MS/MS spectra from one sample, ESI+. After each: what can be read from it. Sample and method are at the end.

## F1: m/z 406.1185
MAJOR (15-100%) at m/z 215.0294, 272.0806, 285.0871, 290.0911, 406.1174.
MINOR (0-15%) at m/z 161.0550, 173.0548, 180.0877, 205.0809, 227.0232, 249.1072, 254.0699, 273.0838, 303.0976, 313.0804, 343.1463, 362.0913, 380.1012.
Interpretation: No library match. No formula scored well. Retention 1.5 min.

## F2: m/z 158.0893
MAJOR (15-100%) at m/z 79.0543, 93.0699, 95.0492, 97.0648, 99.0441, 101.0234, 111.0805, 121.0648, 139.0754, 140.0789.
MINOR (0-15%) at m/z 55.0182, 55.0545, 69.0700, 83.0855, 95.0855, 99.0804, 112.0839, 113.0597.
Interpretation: Likely formula C8H12O3 ([M+H]+, ion C8H13O3+). What was isolated is the M+1 isotope of that ion. Retention 1.1 min.

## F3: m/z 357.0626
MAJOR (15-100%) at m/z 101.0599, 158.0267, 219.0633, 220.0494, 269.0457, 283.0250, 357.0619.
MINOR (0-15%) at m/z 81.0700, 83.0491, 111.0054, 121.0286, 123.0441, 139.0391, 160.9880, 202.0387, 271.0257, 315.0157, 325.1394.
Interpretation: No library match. No formula scored well. Precursor loses C3H6 to 315.0157. Fragments with one fitting formula: 139.0391 C7H7O3+, 123.0441 C7H7O2+, 101.0599 C5H9O2+, 83.0491 C5H7O+, 81.0700 C6H9+. Retention 0.6 min.

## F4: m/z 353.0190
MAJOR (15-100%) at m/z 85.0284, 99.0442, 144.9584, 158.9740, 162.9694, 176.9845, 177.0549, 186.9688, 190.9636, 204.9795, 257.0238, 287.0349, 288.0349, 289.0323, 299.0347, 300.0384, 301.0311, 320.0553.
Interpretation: Reads as iron adduct ion (FeC13H15NO7+). Retention 1.8 min.

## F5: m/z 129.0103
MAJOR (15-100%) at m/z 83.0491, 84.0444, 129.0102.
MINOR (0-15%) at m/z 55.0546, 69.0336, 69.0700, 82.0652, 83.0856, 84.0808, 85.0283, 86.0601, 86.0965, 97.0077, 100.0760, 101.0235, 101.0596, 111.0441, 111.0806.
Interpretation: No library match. No formula scored well. Fragments with one fitting formula: 69.0336 C4H5O+. Retention 1.6 min.

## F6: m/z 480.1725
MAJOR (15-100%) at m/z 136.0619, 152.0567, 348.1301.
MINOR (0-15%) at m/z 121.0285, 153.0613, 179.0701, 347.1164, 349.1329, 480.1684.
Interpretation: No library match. Tentative formulas, best first: C20H26N5O9+ (score 0.22, explains 88%). Precursor loses C5H8O4 to 348.1301. Fragments with one fitting formula: 136.0619 C5H6N5+. Often a marker: 136.0619 (protonated adenine); isomers are possible. Retention 0.7 min.

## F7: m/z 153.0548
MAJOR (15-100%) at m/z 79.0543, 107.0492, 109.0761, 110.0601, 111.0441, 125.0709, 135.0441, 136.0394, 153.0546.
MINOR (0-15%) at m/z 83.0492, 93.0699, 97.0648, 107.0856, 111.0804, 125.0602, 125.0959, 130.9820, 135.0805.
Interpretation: Ion formula C8H9O3+; adduct and structure open. Retention 0.6 min.

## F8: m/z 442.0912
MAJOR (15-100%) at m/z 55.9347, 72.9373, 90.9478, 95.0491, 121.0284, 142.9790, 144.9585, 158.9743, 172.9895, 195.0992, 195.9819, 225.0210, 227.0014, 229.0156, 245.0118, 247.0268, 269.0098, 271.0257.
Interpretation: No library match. No formula scored well. Fragments with one fitting formula: 95.0491 C6H7O+. Retention 0.7 min.

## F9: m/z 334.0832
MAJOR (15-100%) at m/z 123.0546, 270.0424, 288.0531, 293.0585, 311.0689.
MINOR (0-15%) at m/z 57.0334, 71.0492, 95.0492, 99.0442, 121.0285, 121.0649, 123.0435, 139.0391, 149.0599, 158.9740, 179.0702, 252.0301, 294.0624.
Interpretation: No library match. Tentative formulas, best first: C13H17N3NaO4S+ (score 0.10, explains 85%). Fragments with one fitting formula: 139.0391 C7H7O3+, 121.0649 C8H9O+, 99.0442 C5H7O2+, 95.0492 C6H7O+, 71.0492 C4H7O+, 57.0334 C3H5O+. Retention 0.5 min.

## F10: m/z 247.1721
MAJOR (15-100%) at m/z 56.9651, 67.0543 [C5H7+], 81.0699 [C6H9+], 93.0700 [C7H9+], 95.0493 [C6H7O+], 95.0855 [C7H11+], 97.0284 [C5H5O2+], 99.0441 [C5H7O2+], 107.0856 [C8H11+], 121.1012, 135.1169 [C10H15+], 151.0733, 152.0773, 165.0888, 166.0927, 179.0703, 196.1023, 247.1696 [C16H23O2+ (precursor)].
Interpretation: Tentative composition C16H23O2+. Retention 1.2 min.

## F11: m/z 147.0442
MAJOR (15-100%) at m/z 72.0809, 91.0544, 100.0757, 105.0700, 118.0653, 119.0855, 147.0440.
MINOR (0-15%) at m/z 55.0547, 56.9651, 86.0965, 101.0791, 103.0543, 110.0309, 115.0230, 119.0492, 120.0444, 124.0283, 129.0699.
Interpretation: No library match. No formula scored well. Precursor loses CO to 119.0492, CO2 to 103.0543. Fragments with one fitting formula: 103.0543 C8H7+, 100.0757 C5H10NO+, 91.0544 C7H7+, 72.0809 C4H10N+. Often a marker: 91.0544 (benzyl or tropylium); isomers are possible. Retention 0.8 min.

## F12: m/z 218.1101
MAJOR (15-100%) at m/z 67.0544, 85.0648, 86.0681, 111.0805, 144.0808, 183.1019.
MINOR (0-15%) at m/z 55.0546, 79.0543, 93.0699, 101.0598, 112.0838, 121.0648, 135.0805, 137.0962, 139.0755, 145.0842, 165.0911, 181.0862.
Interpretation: Tentative composition C10H17O5+. What was isolated is the M+1 isotope of that ion. Retention 1.4 min.

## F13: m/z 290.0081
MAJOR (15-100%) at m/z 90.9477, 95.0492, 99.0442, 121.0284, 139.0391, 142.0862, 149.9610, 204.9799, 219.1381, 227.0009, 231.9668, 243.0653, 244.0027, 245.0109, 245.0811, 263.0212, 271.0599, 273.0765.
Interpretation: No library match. No formula scored well. Precursor loses CH2O2 to 244.0027. Fragments with one fitting formula: 139.0391 C7H7O3+, 99.0442 C5H7O2+, 95.0492 C6H7O+. Retention 0.4 min.

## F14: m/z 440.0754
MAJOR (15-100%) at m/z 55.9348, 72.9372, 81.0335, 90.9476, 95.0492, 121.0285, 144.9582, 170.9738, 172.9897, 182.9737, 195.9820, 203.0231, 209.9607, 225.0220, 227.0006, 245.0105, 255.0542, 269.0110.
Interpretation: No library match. Tentative formulas, best first: C17H18N3O9S+ (score 0.45, explains 75%). Fragments with one fitting formula: 95.0492 C6H7O+, 81.0335 C5H5O+. Retention 0.7 min.

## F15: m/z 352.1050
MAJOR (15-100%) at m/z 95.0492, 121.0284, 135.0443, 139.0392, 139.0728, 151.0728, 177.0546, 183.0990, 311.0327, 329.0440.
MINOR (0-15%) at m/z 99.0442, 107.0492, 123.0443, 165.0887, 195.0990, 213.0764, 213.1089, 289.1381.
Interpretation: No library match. No formula scored well. Fragments with one fitting formula: 139.0392 C7H7O3+, 123.0443 C7H7O2+, 107.0492 C7H7O+, 99.0442 C5H7O2+, 95.0492 C6H7O+. Retention 0.7 min.

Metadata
Source: Alternaria
MS platform: Q Exactive
Run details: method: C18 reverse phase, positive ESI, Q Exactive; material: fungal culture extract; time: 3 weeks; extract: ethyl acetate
Title: Chemical and Genetic Fungal Diversity
